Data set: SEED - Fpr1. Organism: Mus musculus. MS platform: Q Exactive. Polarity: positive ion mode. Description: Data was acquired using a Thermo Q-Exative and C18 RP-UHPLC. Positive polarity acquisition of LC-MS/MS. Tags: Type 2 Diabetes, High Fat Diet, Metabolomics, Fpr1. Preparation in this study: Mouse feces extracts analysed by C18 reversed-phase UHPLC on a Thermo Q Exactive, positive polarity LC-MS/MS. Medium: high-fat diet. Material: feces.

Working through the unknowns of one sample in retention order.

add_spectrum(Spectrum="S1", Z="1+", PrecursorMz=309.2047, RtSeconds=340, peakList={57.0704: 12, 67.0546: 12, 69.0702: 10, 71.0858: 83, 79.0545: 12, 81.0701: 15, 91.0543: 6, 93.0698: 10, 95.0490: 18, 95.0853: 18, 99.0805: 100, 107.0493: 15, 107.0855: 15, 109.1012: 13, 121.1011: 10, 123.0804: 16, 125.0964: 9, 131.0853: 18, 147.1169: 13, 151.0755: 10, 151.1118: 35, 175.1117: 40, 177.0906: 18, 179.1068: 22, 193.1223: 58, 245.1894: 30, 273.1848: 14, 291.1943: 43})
A weak lead: FA 18:4;O2, C18H28O4, [M+H]+. Estimated probability 0.68.
Annotated peaks: 291.1943 = C18H27O3+ (loss of H2O); 273.1848 = C18H25O2+ (loss of 2 H2O); 245.1894 = C17H25O+ (loss of CH2O2 + H2O); 193.1223 = C12H17O2+; 179.1068 = C11H15O2+; 177.0906 = C11H13O2+; 175.1117 = C12H15O+; 151.1118 = C10H15O+; 151.0755 = C9H11O2+; 147.1169 = C11H15+; 131.0853 = C10H11+; 125.0964 = C8H13O+; 123.0804 = C8H11O+; 121.1011 = C9H13+; 109.1012 = C8H13+; 107.0855 = C8H11+; 107.0493 = C7H7O+; 99.0805 = C6H11O+; 95.0853 = C7H11+; 95.0490 = C6H7O+; 93.0698 = C7H9+; 91.0543 = C7H7+; 81.0701 = C6H9+; 79.0545 = C6H7+; 71.0858 = C5H11+; 69.0702 = C5H9+; 67.0546 = C5H7+; 57.0704 = C4H9+

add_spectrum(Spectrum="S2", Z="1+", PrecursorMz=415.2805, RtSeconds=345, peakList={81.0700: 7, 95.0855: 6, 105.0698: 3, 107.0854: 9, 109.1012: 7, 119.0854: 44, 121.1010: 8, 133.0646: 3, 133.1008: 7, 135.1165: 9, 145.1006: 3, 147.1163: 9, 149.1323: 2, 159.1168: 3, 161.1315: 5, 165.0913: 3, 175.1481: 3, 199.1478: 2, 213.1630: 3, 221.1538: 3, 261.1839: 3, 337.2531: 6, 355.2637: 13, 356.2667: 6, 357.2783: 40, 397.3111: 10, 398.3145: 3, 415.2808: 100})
[M+Na]+ of C24H40O4; best candidate, uncertain: Deoxycholic acid, CC(CCC(=O)O)C1CCC2C3CCC4CC(O)CCC4(C)C3CC(O)C12C. Estimated probability 0.62.
Annotated peaks: 415.2808 = C24H40NaO4+ (precursor); 357.2783 = C24H37O2+ (loss of H3NaO2); 355.2637 = C24H35O2+ (loss of H5NaO2); 337.2531 = C24H33O+ (loss of H7NaO3); 261.1839 = C17H25O2+; 221.1538 = C14H21O2+; 213.1630 = C16H21+; 199.1478 = C15H19+; 175.1481 = C13H19+; 165.0913 = C10H13O2+; 161.1315 = C12H17+; 159.1168 = C12H15+; 149.1323 = C11H17+; 147.1163 = C11H15+; 145.1006 = C11H13+; 135.1165 = C10H15+; 133.1008 = C10H13+; 133.0646 = C9H9O+; 121.1010 = C9H13+; 119.0854 = C9H11+; 109.1012 = C8H13+; 107.0854 = C8H11+; 105.0698 = C8H9+; 95.0855 = C7H11+; 81.0700 = C6H9+
Candidates for C24H40O4 [M+Na]+, with the chance of each: Deoxycholic acid, CC(CCC(=O)O)C1CCC2C3CCC4CC(O)CCC4(C)C3CC(O)C12C (0.62); other (0.38)

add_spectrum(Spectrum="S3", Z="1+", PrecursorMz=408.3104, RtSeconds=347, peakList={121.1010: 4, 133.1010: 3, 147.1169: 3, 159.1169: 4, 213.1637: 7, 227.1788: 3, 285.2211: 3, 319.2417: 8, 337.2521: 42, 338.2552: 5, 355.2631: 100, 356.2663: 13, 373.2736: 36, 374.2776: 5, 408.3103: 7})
Tentatively 7alpha-hydroxy-3-oxo-5beta-cholan-24-oate, CC(CCC(=O)O)C1CCC2C3C(O)CC4CC(=O)CCC4(C)C3CCC12C or a related isomer (C24H38O4, [M+NH4]+). Class: Steroids and steroid derivatives. Estimated probability 0.68.
Annotated peaks: 408.3103 = C24H42NO4+ (precursor); 373.2736 = C24H37O3+ (loss of H2O + NH3); 355.2631 = C24H35O2+ (loss of 2 H2O + NH3); 337.2521 = C24H33O+ (loss of H9NO3); 319.2417 = C24H31+ (loss of H11NO4); 213.1637 = C16H21+
Candidates for C24H38O4 [M+NH4]+, with the chance of each: Apocholic acid, CC(CCC(=O)O)C1CCC2=C3CCC4CC(O)CCC4(C)C3CC(O)C21C (0.30); 7alpha-hydroxy-3-oxo-5beta-cholan-24-oate, CC(CCC(=O)O)C1CCC2C3C(O)CC4CC(=O)CCC4(C)C3CCC12C (0.12); other (0.58)

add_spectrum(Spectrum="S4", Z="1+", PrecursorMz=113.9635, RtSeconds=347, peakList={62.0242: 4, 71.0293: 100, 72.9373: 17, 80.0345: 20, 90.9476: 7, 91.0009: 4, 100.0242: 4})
Likely iron adduct ion: FeC2H4NO+. This scan alone may not settle the call. Estimated probability 0.95.

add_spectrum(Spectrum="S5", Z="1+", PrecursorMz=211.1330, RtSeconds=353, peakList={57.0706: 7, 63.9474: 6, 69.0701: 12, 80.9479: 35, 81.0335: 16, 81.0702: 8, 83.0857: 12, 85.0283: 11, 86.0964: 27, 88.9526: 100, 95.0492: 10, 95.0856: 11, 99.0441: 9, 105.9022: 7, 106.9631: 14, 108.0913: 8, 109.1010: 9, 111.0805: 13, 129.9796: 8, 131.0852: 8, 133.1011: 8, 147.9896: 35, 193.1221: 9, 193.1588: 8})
Low-mass fragments fit 133.1011 C10H13+, 111.0805 C7H11O+, 109.1010 C8H13+, 99.0441 C5H7O2+, 95.0856 C7H11+, 95.0492 C6H7O+, 86.0964 C5H12N+, 85.0283 C4H5O2+, 83.0857 C6H11+, 81.0702 C6H9+, 81.0335 C5H5O+, 69.0701 C5H9+. Possible markers: 86.0964 (leucine or isoleucine immonium). Formula: undetermined. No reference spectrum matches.

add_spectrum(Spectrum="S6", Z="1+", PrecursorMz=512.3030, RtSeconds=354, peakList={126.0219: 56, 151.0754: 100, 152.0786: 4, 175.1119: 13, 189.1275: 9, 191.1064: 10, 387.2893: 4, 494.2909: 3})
Ion C27H46NO6S+, likely [M+H]+ of C27H45NO6S; structure open. Estimated probability 0.84.
Annotated peaks: 191.1064 = C12H15O2+; 189.1275 = C13H17O+; 175.1119 = C12H15O+; 151.0754 = C9H11O2+; 126.0219 = C2H8NO3S+
Candidates for C27H45NO6S [M+H]+, with the chance of each: Cc1c(O)cc2c(c1C)OC(C)(CCCC(C)CCCC(C)CCC(=O)NCCS(=O)(=O)O)CC2 (in silico) (0.17); other (0.83)

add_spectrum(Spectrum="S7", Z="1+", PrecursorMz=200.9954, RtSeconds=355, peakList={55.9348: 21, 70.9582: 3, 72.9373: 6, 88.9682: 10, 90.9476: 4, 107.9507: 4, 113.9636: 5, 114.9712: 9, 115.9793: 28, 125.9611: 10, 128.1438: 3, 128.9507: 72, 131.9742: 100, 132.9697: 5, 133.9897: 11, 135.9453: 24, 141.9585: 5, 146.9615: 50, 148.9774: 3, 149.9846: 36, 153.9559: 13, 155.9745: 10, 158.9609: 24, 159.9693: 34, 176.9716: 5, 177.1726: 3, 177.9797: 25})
Reads as inorganic or metal-containing ion. Estimated probability 0.80.

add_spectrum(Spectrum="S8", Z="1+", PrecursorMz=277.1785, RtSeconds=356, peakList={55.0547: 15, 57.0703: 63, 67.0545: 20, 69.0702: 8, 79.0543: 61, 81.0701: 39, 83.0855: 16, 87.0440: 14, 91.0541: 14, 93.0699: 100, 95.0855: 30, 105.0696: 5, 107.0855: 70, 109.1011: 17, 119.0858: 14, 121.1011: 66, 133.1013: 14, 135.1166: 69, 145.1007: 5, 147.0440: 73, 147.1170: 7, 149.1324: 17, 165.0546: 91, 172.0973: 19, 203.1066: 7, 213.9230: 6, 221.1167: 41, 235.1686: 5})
[M+H]+ of C17H24O3; best candidate, uncertain: 3,5-Di-tert-butyl-4-hydroxycinnamic acid, (E)-, CC(C)(C)c1cc(C=CC(=O)O)cc(C(C)(C)C)c1O. Estimated probability 0.61.
Annotated peaks: 235.1686 = C15H23O2+ (loss of C2H2O); 221.1167 = C13H17O3+ (loss of C4H8); 203.1066 = C13H15O2+ (loss of C4H10O); 165.0546 = C9H9O3+; 149.1324 = C11H17+; 147.1170 = C11H15+; 147.0440 = C9H7O2+; 145.1007 = C11H13+; 135.1166 = C10H15+; 133.1013 = C10H13+; 121.1011 = C9H13+; 119.0858 = C9H11+; 109.1011 = C8H13+; 107.0855 = C8H11+; 105.0696 = C8H9+; 95.0855 = C7H11+; 93.0699 = C7H9+; 91.0541 = C7H7+; 87.0440 = C4H7O2+; 83.0855 = C6H11+; 81.0701 = C6H9+; 79.0543 = C6H7+; 69.0702 = C5H9+; 67.0545 = C5H7+; 57.0703 = C4H9+; 55.0547 = C4H7+
Candidates for C17H24O3 [M+H]+, with the chance of each: 3,5-Di-tert-butyl-4-hydroxycinnamic acid, (E)-, CC(C)(C)c1cc(C=CC(=O)O)cc(C(C)(C)C)c1O (0.61); 3-(3,5-ditert-butyl-2-hydroxyphenyl)prop-2-enoic acid, CC(C)(C)c1cc(C=CC(=O)O)c(O)c(C(C)(C)C)c1 (0.04); 6,8-ditert-butyl-2-hydroxy-2,3-dihydrochromen-4-one, CC(C)(C)c1cc2c(c(C(C)(C)C)c1)OC(O)CC2=O (0.03); other (0.32)

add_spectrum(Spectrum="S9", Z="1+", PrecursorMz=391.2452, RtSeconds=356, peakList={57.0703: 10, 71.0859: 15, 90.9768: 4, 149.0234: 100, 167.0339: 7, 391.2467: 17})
Ion formula probably C21H36NaO5+. Another ion of the same compound would help confirm this. Estimated probability 0.76.
Annotated peaks: 391.2467 = C21H36NaO5+ (precursor); 167.0339 = C8H7O4+; 149.0234 = C8H5O3+; 71.0859 = C5H11+; 57.0703 = C4H9+

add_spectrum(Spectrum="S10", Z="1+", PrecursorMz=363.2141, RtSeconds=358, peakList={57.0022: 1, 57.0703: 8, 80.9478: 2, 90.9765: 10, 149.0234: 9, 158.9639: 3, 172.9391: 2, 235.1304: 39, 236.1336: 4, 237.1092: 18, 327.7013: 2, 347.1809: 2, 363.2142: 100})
Ion C19H32NaO5+, likely [M+Na]+ of C19H32O5; structure open. This scan alone may not settle the call. Estimated probability 0.80.
Annotated peaks: 363.2142 = C19H32NaO5+ (precursor); 237.1092 = C11H18NaO4+; 235.1304 = C12H20NaO3+; 149.0234 = C8H5O3+; 57.0703 = C4H9+

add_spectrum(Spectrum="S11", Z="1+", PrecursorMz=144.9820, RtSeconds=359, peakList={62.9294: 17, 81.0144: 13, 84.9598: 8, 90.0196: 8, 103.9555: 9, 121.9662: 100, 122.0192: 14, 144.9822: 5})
Reads as inorganic or metal-containing ion. Estimated probability 0.80.

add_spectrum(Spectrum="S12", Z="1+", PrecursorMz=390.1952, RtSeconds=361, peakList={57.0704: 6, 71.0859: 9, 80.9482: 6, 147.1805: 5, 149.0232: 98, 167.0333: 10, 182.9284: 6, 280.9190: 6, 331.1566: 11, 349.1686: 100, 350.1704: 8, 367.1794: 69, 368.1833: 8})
Low-mass fragments fit 71.0859 C5H11+, 57.0704 C4H9+. Formula: undetermined. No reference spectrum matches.

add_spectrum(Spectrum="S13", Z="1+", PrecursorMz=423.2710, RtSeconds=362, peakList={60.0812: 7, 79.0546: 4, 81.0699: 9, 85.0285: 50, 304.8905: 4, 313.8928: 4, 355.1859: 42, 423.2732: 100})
Low-mass fragments fit 85.0285 C4H5O2+, 81.0699 C6H9+, 79.0546 C6H7+, 60.0812 C3H10N+. Possible markers: 85.0285 (the acylcarnitine marker). Formula: undetermined. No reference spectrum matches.

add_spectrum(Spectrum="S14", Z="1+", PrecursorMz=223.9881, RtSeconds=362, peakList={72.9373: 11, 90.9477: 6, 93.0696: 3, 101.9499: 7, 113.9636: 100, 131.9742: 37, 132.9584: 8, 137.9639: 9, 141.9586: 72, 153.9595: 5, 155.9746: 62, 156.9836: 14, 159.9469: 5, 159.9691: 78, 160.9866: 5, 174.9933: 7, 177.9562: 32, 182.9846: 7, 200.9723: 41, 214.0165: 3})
Reads as inorganic or metal-containing ion. Estimated probability 0.80.

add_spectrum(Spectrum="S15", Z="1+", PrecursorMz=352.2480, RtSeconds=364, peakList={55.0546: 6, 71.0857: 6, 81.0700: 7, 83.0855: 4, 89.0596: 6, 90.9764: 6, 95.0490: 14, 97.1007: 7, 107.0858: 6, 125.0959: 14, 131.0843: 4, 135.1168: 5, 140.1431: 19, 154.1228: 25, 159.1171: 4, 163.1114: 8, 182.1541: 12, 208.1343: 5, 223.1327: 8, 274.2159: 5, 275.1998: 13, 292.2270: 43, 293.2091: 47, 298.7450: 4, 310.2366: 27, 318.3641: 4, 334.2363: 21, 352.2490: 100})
Composition C20H34NO4+; not identified further. Estimated probability 0.99.
Annotated peaks: 352.2490 = C20H34NO4+ (precursor); 334.2363 = C20H32NO3+ (loss of H2O); 310.2366 = C18H32NO3+ (loss of C2H2O); 292.2270 = C18H30NO2+ (loss of C2H4O2); 275.1998 = C18H27O2+ (loss of C2H7NO2); 274.2159 = C18H28NO+ (loss of C2H6O3); 223.1327 = C13H19O3+; 182.1541 = C11H20NO+; 163.1114 = C11H15O+; 159.1171 = C12H15+; 154.1228 = C9H16NO+; 140.1431 = C9H18N+; 135.1168 = C10H15+; 125.0959 = C8H13O+; 107.0858 = C8H11+; 97.1007 = C7H13+; 95.0490 = C6H7O+; 83.0855 = C6H11+; 81.0700 = C6H9+; 71.0857 = C5H11+; 55.0546 = C4H7+

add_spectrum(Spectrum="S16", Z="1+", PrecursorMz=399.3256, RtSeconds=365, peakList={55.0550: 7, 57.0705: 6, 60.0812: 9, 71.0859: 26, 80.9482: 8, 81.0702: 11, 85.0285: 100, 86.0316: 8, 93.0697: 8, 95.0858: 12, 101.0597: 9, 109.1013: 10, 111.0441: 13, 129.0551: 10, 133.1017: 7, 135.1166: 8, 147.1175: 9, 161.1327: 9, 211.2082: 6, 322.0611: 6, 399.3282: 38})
Ion formula probably C27H43O2+. Estimated probability 0.76.
Annotated peaks: 399.3282 = C27H43O2+ (precursor); 161.1327 = C12H17+; 147.1175 = C11H15+; 135.1166 = C10H15+; 133.1017 = C10H13+; 111.0441 = C6H7O2+; 109.1013 = C8H13+; 101.0597 = C5H9O2+; 95.0858 = C7H11+; 93.0697 = C7H9+; 85.0285 = C4H5O2+; 81.0702 = C6H9+; 71.0859 = C5H11+; 57.0705 = C4H9+; 55.0550 = C4H7+
Candidates, with the chance of each: Calcitriol, C=C1C(=CC=C2CCCC3(C)C2CCC3C(C)CCCC(C)(C)O)CC(O)CC1O as [M+H-H2O]+ (0.07); CCCC=C(C)C1CCC2C3CC=C4CC(OC(C)=O)CCC4(C)C3CCC12C as [M+H]+ (0.06); CC(C)CCCC(C)C1CCC2C3CC=C4CC(=O)C(=O)CC4(C)C3CCC12C as [M+H]+ (0.06); C#CC1(O)CCC2C(=CCC3C2CCC2(C)C(C(C)CCC(C)(C)O)CCC32)C1 as [M+H]+ (0.05); CC(CC#CC(C)(C)O)C1CCC2C3CC=C4CC(O)CCC4(C)C3CCC12C as [M+H]+ (0.05); other (0.71)

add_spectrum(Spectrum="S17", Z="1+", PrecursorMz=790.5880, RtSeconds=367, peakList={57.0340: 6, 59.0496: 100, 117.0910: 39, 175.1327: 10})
[M+NH4]+ of C39H80O14, probably CC(O)COC(C)COC(C)COC(C)COC(C)COC(C)COC(C)COC(C)COC(C)COC(C)COC(C)COC(C)COC(C)CO. Class: Organooxygen compounds. Estimated probability 0.77.
Annotated peaks: 175.1327 = C9H19O3+; 117.0910 = C6H13O2+; 59.0496 = C3H7O+; 57.0340 = C3H5O+
Candidates for C39H80O14 [M+NH4]+, with the chance of each: CC(O)COC(C)COC(C)COC(C)COC(C)COC(C)COC(C)COC(C)COC(C)COC(C)COC(C)COC(C)COC(C)CO (0.77); other (0.23)

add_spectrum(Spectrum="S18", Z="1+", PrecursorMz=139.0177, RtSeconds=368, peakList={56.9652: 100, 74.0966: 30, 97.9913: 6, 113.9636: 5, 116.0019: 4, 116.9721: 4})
Reads as inorganic or metal-containing ion. Estimated probability 0.80.

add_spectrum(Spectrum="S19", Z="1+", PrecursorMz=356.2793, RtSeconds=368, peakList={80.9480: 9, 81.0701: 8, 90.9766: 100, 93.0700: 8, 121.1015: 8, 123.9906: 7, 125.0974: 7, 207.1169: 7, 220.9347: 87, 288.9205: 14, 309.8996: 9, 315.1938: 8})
Composition C20H38NO4+; not identified further. This scan alone may not settle the call. Some main peaks are unassigned, so the spectrum may be mixed.
